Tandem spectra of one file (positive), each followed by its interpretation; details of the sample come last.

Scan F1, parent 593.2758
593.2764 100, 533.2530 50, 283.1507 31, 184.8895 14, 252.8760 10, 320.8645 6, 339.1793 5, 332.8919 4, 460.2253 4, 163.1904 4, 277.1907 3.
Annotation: Tentative composition C35H37N4O5+. Another ion of the same compound would help confirm this. RT = 567 s

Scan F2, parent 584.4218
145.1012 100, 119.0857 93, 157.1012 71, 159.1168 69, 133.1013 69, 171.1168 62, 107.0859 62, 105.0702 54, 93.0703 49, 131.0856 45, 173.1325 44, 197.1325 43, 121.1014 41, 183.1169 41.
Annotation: By mass alone: 173.1325 C13H17+, 171.1168 C13H15+, 159.1168 C12H15+, 157.1012 C12H13+, 145.1012 C11H13+, 133.1013 C10H13+, 131.0856 C10H11+, 121.1014 C9H13+, 119.0857 C9H11+, 107.0859 C8H11+, 105.0702 C8H9+, 93.0703 C7H9+. No formula scored well. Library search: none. RT = 589 s

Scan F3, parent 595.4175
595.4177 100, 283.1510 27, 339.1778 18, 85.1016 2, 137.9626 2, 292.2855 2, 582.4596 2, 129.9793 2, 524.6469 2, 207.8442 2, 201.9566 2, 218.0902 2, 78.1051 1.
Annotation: Tentative composition C32H60NaO8+. RT = 601 s

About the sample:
Organism: Stachytarpheta cayennensis
Acquired on: Q Exactive
Preparation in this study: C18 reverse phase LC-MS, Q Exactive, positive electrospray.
Latitude and longitude as deposited: 21.62 N, 158.02 W
Extract: methanol-water (4:1)
Material: plant
Method: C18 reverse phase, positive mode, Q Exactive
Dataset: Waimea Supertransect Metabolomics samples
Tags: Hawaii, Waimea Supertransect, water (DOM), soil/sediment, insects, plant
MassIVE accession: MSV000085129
